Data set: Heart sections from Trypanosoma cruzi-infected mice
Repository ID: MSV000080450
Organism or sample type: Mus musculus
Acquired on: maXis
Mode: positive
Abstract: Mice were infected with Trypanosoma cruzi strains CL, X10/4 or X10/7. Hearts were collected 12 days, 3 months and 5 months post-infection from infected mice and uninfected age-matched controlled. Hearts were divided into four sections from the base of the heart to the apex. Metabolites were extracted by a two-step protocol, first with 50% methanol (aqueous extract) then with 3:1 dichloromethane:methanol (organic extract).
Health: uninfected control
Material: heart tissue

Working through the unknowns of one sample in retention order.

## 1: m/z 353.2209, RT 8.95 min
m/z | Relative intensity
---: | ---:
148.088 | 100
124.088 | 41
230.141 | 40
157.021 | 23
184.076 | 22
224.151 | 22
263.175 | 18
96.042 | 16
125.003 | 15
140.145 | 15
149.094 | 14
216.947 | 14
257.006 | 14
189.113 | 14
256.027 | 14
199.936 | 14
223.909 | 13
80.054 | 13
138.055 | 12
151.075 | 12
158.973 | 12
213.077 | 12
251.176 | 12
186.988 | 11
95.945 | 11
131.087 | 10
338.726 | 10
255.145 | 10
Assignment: Small ions: 140.145 C9H18N+, 131.087 C10H11+.

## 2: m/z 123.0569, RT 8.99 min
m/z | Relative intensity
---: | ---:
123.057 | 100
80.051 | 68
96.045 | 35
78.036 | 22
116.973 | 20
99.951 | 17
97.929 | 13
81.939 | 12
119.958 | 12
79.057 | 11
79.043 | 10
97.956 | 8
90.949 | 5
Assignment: Mass differences fit HNCO to 80.051, CH3NO to 78.036. Small ions: 80.051 C5H6N+.

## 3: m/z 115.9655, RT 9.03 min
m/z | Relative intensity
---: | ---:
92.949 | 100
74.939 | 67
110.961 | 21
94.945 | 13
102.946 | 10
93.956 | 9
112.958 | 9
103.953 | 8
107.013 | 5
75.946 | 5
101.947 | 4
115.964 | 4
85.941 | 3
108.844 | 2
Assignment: Likely inorganic or metal-containing ion. Confidence 0.80.

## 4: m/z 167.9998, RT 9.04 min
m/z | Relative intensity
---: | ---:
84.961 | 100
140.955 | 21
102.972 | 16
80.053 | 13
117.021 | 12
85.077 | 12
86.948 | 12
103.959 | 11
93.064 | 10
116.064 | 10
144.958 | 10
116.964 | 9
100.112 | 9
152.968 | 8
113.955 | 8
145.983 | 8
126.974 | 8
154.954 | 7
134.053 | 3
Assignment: Likely inorganic or metal-containing ion. This scan alone may not settle the call. Confidence 0.78.

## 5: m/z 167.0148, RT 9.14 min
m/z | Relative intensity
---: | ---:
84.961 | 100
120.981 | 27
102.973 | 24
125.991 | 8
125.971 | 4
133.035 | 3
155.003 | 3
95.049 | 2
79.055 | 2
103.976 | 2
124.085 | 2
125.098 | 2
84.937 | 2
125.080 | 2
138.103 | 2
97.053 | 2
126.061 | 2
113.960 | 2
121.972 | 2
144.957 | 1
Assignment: Likely inorganic or metal-containing ion. Confidence 0.80.

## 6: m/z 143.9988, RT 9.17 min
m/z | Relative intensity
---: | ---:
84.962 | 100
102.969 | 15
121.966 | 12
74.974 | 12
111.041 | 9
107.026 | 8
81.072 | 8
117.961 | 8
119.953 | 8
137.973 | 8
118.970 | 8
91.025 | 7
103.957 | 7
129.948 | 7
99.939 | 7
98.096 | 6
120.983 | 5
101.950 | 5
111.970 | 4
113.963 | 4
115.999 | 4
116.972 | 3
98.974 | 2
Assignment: Likely inorganic or metal-containing ion. This scan alone may not settle the call. Confidence 0.77.

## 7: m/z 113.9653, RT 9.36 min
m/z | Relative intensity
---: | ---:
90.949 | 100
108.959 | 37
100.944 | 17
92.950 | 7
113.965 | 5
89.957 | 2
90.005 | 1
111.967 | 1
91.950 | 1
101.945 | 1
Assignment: Likely iron adduct ion: FeC2H4NO+. This scan alone may not settle the call. Confidence 0.94.

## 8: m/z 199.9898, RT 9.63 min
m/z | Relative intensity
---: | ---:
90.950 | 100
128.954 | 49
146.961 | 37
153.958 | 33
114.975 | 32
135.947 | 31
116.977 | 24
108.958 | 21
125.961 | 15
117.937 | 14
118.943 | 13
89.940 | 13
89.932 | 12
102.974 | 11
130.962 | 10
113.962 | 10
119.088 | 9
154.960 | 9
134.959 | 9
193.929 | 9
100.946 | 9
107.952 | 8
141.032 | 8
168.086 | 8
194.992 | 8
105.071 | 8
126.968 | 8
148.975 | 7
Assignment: Likely inorganic or metal-containing ion. Confidence 0.80.

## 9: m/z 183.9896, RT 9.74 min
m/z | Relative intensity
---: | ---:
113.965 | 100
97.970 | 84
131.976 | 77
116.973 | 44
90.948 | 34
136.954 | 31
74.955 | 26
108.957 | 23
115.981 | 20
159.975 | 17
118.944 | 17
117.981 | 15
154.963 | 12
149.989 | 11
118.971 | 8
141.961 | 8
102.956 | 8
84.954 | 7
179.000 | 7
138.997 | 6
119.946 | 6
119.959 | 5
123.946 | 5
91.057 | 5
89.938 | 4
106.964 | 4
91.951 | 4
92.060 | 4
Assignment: Likely inorganic or metal-containing ion. Confidence 0.80.

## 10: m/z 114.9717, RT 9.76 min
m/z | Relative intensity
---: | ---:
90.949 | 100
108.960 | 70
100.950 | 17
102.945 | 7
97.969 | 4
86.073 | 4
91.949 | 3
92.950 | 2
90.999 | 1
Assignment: Likely inorganic or metal-containing ion. Confidence 0.80.

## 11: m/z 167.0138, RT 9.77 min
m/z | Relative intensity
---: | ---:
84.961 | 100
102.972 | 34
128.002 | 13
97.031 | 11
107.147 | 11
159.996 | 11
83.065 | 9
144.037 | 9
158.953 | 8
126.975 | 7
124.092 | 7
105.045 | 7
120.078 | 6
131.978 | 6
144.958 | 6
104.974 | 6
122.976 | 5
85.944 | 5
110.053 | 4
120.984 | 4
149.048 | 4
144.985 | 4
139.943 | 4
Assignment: Likely calcium adduct ion: CaC5H7N2O2+. This scan alone may not settle the call. Confidence 0.85.

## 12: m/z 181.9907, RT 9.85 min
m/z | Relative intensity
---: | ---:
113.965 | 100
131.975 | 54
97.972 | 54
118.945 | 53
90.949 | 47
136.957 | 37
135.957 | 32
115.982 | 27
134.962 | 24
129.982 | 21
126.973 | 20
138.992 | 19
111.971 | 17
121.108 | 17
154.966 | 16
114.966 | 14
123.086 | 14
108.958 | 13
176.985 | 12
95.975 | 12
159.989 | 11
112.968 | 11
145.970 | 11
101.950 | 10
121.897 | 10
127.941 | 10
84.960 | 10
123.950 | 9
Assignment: Likely inorganic or metal-containing ion. Confidence 0.80.

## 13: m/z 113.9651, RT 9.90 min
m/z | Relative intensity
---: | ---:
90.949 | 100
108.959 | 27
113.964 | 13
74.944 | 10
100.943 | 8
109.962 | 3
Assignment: Likely iron adduct ion: FeC2H4NO+. This scan alone may not settle the call. Confidence 0.93.

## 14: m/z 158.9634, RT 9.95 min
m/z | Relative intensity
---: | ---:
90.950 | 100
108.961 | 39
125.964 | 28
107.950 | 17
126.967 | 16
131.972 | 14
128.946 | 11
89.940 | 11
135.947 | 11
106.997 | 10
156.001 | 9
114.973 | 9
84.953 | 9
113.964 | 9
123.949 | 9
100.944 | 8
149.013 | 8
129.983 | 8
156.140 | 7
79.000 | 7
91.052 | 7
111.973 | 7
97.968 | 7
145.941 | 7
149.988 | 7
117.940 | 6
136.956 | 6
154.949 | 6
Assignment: Likely inorganic or metal-containing ion. Confidence 0.80.

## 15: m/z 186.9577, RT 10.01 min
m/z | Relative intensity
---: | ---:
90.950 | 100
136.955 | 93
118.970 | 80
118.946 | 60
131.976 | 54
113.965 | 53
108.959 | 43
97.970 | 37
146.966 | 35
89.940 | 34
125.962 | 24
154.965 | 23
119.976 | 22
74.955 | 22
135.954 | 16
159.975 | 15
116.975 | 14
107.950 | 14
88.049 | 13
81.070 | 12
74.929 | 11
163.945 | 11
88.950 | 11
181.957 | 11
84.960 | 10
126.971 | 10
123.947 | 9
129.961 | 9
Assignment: Likely inorganic or metal-containing ion. Confidence 0.80.

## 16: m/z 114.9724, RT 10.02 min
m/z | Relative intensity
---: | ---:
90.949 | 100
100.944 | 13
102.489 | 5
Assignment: Likely inorganic or metal-containing ion. This scan alone may not settle the call. Confidence 0.78.

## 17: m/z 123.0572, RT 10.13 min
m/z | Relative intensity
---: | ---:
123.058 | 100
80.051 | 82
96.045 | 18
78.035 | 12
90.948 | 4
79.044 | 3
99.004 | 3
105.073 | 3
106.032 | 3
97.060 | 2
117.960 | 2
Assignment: Mass differences fit HNCO to 80.051, CH3NO to 78.035. Small ions: 80.051 C5H6N+.

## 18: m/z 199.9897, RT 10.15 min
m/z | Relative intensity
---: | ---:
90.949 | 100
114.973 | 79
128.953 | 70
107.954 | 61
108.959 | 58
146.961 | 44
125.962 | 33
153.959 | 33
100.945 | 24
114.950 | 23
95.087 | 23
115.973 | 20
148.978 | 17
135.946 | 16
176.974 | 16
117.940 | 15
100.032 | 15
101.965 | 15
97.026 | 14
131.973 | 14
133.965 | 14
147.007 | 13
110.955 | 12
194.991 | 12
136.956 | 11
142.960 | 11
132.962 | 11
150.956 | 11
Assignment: Likely inorganic or metal-containing ion. Confidence 0.80.

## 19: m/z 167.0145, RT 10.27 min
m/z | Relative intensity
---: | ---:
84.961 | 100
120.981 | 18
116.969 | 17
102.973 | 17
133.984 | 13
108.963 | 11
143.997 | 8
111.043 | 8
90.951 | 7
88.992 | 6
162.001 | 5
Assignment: Likely inorganic or metal-containing ion. Confidence 0.80.
